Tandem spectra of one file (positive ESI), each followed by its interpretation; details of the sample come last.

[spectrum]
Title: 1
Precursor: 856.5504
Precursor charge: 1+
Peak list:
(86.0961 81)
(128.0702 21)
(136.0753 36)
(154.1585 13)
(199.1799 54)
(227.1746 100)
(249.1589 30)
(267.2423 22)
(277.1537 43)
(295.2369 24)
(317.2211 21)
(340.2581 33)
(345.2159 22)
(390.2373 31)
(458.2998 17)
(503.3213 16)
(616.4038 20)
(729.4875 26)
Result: By mass alone: 154.1585 C10H20N+, 136.0753 C8H10NO+, 128.0702 C6H10NO2+, 86.0961 C5H12N+. No confident formula. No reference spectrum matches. RT = 350 s

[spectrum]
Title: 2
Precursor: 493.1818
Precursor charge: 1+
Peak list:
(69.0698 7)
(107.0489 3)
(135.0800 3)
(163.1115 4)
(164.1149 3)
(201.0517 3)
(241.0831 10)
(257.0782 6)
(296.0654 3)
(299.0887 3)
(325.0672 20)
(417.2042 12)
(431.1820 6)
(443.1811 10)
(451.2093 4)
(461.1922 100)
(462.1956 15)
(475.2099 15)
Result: Ion formula C26H30NaO8+; adduct and structure open. Another ion of the same compound would help confirm this. RT = 351 s

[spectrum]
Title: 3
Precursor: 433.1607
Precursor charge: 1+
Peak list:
(69.0333 1)
(69.0698 1)
(107.0854 1)
(109.1009 2)
(119.0852 17) C9H11+
(120.0886 2)
(135.0801 6) C9H11O+
(295.0575 1)
(296.0645 100) C15H13NaO5+•
(297.0702 19)
(433.1602 32) C24H26NaO6+ precursor
Result: Ion formula probably C24H26NaO6+. Another ion of the same compound would help confirm this. RT = 354 s

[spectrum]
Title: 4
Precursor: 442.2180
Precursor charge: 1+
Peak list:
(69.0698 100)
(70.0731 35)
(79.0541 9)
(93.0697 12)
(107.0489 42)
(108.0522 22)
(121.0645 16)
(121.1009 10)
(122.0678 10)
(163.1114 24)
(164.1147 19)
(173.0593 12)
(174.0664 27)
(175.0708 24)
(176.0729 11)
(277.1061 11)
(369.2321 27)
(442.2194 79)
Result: By mass alone: 163.1114 C11H15O+, 121.1009 C9H13+, 121.0645 C8H9O+, 107.0489 C7H7O+, 93.0697 C7H9+, 79.0541 C6H7+, 69.0698 C5H9+. No confident formula. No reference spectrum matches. RT = 354 s

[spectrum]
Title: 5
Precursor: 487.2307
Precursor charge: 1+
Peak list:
(69.0698 58) C5H9+
(79.0541 8) C6H7+
(93.0697 26) C7H9+
(95.0853 8) C7H11+
(107.0489 27) C7H7O+
(107.0853 10) C8H11+
(121.0646 13) C8H9O+
(121.1009 90) C9H13+
(135.1166 7) C10H15+
(145.1008 25) C11H13+
(157.1008 6) C12H13+
(163.1113 100) C11H15O+
(164.1147 6)
(203.1062 17) C13H15O2+
(231.0644 7) C13H11O4+
(275.0903 11) C15H15O5+
(349.1425 7)
(419.1838 10) C26H27O5+ (loss of CH8O3)
Result: Likely formula C27H34O8 ([M+H]+, ion C27H35O8+). RT = 354 s

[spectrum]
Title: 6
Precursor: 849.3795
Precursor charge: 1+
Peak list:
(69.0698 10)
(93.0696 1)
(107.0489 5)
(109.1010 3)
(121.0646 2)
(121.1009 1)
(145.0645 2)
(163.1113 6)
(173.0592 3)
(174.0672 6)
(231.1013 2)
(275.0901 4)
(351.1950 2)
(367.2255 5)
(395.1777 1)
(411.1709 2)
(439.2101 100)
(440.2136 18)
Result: By mass alone: 163.1113 C11H15O+, 107.0489 C7H7O+, 69.0698 C5H9+. No confident formula. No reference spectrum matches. RT = 355 s

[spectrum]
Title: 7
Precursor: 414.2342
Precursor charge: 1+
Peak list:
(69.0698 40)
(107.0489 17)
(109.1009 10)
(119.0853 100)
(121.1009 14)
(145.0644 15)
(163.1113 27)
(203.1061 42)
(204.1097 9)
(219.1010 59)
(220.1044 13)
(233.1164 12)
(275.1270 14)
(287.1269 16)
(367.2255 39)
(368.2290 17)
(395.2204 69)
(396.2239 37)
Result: Ion formula probably C25H33O5+. What was isolated is the M+1 isotope of that ion. RT = 356 s

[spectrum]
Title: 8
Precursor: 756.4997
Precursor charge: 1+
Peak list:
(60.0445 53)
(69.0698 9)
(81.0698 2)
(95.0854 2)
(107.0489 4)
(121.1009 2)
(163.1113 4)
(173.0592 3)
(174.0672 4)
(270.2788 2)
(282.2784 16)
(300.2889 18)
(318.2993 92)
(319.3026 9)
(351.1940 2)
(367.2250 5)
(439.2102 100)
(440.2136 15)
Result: By mass alone: 69.0698 C5H9+, 60.0445 C2H6NO+. No confident formula. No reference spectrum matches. RT = 356 s

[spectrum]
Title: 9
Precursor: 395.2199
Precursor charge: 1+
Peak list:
(69.0698 46) C5H9+
(93.0696 11) C7H9+
(107.0489 22) C7H7O+
(121.0645 10) C8H9O+
(121.1008 18) C9H13+
(145.0644 16) C10H9O+
(159.0800 10) C11H11O+
(159.1163 10) C12H15+
(163.1113 31) C11H15O+
(203.1061 48) C13H15O2+ (loss of C12H16O2)
(219.1009 79) C13H15O3+ (loss of C12H16O)
(233.1164 13) C14H17O3+ (loss of C11H14O)
(275.1268 17) C16H19O4+ (loss of C9H12)
(285.1113 17) C17H17O4+ (loss of C8H14)
(287.1268 23) C17H19O4+ (loss of C8H12)
(367.2256 43) C24H31O3+ (loss of CO)
(377.2104 9) C25H29O3+ (loss of H2O)
(395.2228 100) C25H31O4+ precursor
Result: Ion formula probably C25H31O4+. This scan alone may not settle the call. RT = 357 s

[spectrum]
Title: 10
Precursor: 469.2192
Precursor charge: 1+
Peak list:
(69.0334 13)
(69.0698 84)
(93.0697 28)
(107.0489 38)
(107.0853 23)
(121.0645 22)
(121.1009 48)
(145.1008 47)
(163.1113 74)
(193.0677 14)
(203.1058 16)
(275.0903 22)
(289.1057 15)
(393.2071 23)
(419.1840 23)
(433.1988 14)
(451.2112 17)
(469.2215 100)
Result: Losses from the precursor: 2 H2O to 433.1988. Tentative formulas, best first: C27H33O7+, score 0.67. If C27H33O7+: peaks explained: 451.2112 C27H31O6+, 433.1988 C27H29O5+, 419.1840 C26H27O5+, 289.1057 C16H17O5+, 275.0903 C15H15O5+, 203.1058 C13H15O2+, 163.1113 C11H15O+, 145.1008 C11H13+, 121.1009 C9H13+, 121.0645 C8H9O+, 107.0853 C8H11+, 107.0489 C7H7O+, 93.0697 C7H9+, 69.0698 C5H9+, 69.0334 C4H5O+. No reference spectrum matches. RT = 357 s

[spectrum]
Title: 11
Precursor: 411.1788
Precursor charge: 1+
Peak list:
(67.0542 24) C5H7+
(69.0698 6) C5H9+
(81.0334 3)
(81.0697 6) C6H9+
(93.0697 3)
(95.0489 4) C6H7O+
(95.0854 4) C7H11+
(107.0853 3)
(109.1010 100) C8H13+
(110.1043 5)
(121.1008 3)
(137.0958 18) C9H13O+
(163.1112 5) C11H15O+
(231.0646 5) C13H11O4+ (loss of C11H16O2)
(275.0907 25) C15H15O5+ (loss of C9H12O)
(339.1577 9) C21H23O4+ (loss of C3H4O2)
(341.1739 7) C21H25O4+ (loss of C3H2O2)
(411.1764 45) C24H27O6+ precursor
Result: Ion formula probably C24H27O6+. RT = 357 s

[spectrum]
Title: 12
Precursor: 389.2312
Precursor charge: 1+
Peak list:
(69.0334 100) C4H5O+
(69.0698 19) C5H9+
(97.1009 18) C7H13+
(109.1011 5) C8H13+
(121.1007 18) C9H13+
(123.0806 6) C8H11O+
(139.0750 39) C8H11O2+
(147.0801 9) C10H11O+
(159.1160 17) C12H15+
(163.0743 8) C10H11O2+
(163.1112 7) C11H15O+
(181.0853 14) C10H13O3+
(189.0898 38) C12H13O2+
(207.1009 72) C12H15O3+ (loss of C11H18O2)
(319.1080 5)
(353.2081 5)
(358.2259 7)
(371.2204 5) C23H31O4+ (loss of H2O)
Result: Likely formula C23H32O5 ([M+H]+, ion C23H33O5+). RT = 359 s

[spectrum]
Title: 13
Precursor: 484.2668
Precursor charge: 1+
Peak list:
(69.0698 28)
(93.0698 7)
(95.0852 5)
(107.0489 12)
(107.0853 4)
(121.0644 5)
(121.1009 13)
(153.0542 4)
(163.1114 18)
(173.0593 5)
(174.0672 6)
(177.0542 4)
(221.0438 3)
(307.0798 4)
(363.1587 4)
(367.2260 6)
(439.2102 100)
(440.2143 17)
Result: Ion formula probably C26H39NNaO6+. This scan alone may not settle the call. RT = 361 s

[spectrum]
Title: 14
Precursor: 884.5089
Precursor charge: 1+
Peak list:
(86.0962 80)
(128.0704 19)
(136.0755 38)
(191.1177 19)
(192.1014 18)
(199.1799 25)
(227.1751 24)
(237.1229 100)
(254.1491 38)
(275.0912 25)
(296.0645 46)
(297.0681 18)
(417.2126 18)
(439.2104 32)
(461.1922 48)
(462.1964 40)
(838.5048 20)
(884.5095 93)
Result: Losses from the precursor: CH2O2 to 838.5048. By mass alone: 136.0755 C8H10NO+, 128.0704 C6H10NO2+, 86.0962 C5H12N+. No confident formula. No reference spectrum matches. RT = 364 s

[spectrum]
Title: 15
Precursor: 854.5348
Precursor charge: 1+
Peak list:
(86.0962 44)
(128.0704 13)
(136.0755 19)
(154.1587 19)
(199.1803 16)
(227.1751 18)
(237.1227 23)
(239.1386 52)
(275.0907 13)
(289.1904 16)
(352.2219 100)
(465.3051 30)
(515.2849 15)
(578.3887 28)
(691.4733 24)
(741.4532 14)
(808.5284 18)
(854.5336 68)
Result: Losses from the precursor: CH2O2 to 808.5284. By mass alone: 154.1587 C10H20N+, 136.0755 C8H10NO+, 128.0704 C6H10NO2+, 86.0962 C5H12N+. No confident formula. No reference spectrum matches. RT = 364 s

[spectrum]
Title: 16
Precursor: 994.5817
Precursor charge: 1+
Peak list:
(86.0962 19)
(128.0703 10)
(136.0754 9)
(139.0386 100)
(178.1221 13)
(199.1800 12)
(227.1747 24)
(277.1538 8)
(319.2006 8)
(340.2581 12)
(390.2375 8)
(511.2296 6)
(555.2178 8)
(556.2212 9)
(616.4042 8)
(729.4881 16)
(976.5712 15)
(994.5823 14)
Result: Losses from the precursor: H2O to 976.5712. By mass alone: 139.0386 C7H7O3+, 136.0754 C8H10NO+, 128.0703 C6H10NO2+, 86.0962 C5H12N+. No confident formula. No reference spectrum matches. RT = 367 s

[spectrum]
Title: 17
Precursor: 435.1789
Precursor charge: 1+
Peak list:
(69.0698 6) C5H9+
(91.0540 65) C7H7+
(105.0697 47) C8H9+
(107.0489 13) C7H7O+
(119.0489 43) C8H7O+
(131.0852 5) C10H11+
(133.0646 18) C9H9O+
(133.1009 100) C10H13+
(134.1043 6)
(143.0853 7) C11H11+
(146.0723 9)
(161.0957 70) C11H13O+
(162.0990 5)
(163.1113 5) C11H15O+
(245.0802 7) C14H13O4+ (loss of C12H14O2)
(273.0751 9) C15H13O5+ (loss of C11H14O)
(275.0907 19) C15H15O5+ (loss of C11H12O)
(435.1761 31) C26H27O6+ precursor
Result: Ion formula probably C26H27O6+. RT = 367 s

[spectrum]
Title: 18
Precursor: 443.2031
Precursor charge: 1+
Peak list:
(69.0698 55) C5H9+
(70.0732 17)
(93.0697 24) C7H9+
(107.0489 20) C7H7O+
(121.1009 75) C9H13+
(145.1010 11) C11H13+
(163.1114 23) C11H15O+
(164.1147 13)
(209.0440 100) C10H9O5+
(217.0491 47) C12H9O4+
(219.0283 62) C11H7O5+
(237.0388 16) C11H9O6+
(245.0445 16) C13H9O5+ (loss of C10H23NaO2)
(289.0701 24) C15H13O6+ (loss of C8H19NaO)
(319.1318 34) C21H19O3+ (loss of C2H13NaO4)
(337.1423 14) C21H21O4+ (loss of C2H11NaO3)
(370.2362 13)
(407.1842 15)
Result: Ion formula probably C23H32NaO7+. Another ion of the same compound would help confirm this. RT = 368 s

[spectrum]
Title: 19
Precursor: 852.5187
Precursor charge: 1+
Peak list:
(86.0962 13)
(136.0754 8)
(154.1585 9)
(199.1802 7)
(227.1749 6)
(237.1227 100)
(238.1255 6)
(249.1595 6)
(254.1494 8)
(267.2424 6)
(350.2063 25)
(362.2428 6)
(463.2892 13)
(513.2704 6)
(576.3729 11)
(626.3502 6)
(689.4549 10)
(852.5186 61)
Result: By mass alone: 154.1585 C10H20N+, 136.0754 C8H10NO+, 86.0962 C5H12N+. No confident formula. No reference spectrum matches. RT = 368 s

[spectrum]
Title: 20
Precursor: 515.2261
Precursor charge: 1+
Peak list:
(69.0334 39) C4H5O+
(69.0698 41) C5H9+
(79.0541 9) C6H7+
(93.0697 37) C7H9+
(95.0853 9) C7H11+
(107.0489 18) C7H7O+
(107.0852 8) C8H11+
(121.0646 8) C8H9O+
(121.1008 100) C9H13+
(161.0956 11) C11H13O+
(163.1113 25) C11H15O+
(229.0127 15)
(261.0388 8) C13H9O6+
(273.0388 11) C14H9O6+
(303.0859 10) C16H15O6+
(319.1315 8) C21H19O3+ (loss of C7H16O6)
(347.1263 8)
(413.1581 20) C23H25O7+ (loss of C5H10O2)
Result: Ion formula probably C28H35O9+. RT = 368 s

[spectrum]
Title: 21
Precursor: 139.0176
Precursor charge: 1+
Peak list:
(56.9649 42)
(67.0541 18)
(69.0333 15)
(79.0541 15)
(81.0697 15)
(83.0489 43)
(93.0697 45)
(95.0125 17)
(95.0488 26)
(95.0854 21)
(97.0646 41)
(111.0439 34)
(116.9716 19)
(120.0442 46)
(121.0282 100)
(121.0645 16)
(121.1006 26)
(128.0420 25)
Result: Likely calcium adduct ion: CaC4H7N2O+. This scan alone may not settle the call. RT = 369 s

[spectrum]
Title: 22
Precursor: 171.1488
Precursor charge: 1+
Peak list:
(55.0544 3) C4H7+ (loss of C5H12N2O)
(72.0443 31) C3H6NO+ (loss of C6H13N)
(83.0853 8) C6H11+ (loss of C3H8N2O)
(84.0441 3) C4H6NO+ (loss of C5H13N)
(89.0707 58) C3H9N2O+ (loss of C6H10)
(93.0697 2)
(107.0853 2)
(109.0646 3)
(109.1010 4) C8H13+ (loss of CH6N2O)
(111.0439 3)
(111.0803 2)
(125.0958 2)
(130.0495 4)
(130.9660 2)
(135.0800 2)
(148.9766 6)
(153.0906 4)
(171.1487 100) C9H19N2O+ precursor
Result: Tentatively 3-Cyclohexyl-1,1-dimethylurea, CN(C)C(=O)NC1CCCCC1 (C9H18N2O, [M+H]+). RT = 369 s.
Chance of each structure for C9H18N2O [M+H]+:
3-Cyclohexyl-1,1-dimethylurea, CN(C)C(=O)NC1CCCCC1 (0.63)
other (0.37)

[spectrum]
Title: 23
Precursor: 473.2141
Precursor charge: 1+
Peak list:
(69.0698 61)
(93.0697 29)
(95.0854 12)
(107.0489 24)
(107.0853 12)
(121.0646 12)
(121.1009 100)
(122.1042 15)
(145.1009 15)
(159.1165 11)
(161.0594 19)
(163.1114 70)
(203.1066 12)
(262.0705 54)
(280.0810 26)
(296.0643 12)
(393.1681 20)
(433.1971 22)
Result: By mass alone: 163.1114 C11H15O+, 159.1165 C12H15+, 145.1009 C11H13+, 121.1009 C9H13+, 121.0646 C8H9O+, 107.0853 C8H11+, 107.0489 C7H7O+, 95.0854 C7H11+, 93.0697 C7H9+, 69.0698 C5H9+. No confident formula. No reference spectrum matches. RT = 370 s

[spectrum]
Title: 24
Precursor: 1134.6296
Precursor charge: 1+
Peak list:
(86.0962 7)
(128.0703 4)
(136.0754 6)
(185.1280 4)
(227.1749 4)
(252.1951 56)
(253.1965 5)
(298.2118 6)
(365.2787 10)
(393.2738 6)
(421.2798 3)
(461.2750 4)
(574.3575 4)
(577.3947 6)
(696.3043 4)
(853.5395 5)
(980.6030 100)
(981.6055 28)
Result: By mass alone: 136.0754 C8H10NO+, 86.0962 C5H12N+. No confident formula. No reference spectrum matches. RT = 371 s

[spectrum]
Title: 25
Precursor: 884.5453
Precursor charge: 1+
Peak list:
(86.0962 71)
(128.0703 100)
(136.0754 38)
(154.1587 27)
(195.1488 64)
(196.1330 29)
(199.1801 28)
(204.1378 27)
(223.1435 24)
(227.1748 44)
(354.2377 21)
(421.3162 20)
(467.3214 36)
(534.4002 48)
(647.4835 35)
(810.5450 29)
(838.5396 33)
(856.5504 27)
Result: Losses from the precursor: CO to 856.5504, CH2O2 to 838.5396, C2H2O3 to 810.5450. By mass alone: 154.1587 C10H20N+, 136.0754 C8H10NO+, 128.0703 C6H10NO2+, 86.0962 C5H12N+. No confident formula. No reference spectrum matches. RT = 371 s

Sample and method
Organism listed for the study: Alternaria
Instrument: Q Exactive
Method: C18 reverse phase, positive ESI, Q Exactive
Extract: ethyl acetate
Data set: Chemical and Genetic Fungal Diversity
Keywords: LCMS, ALTERNARIA
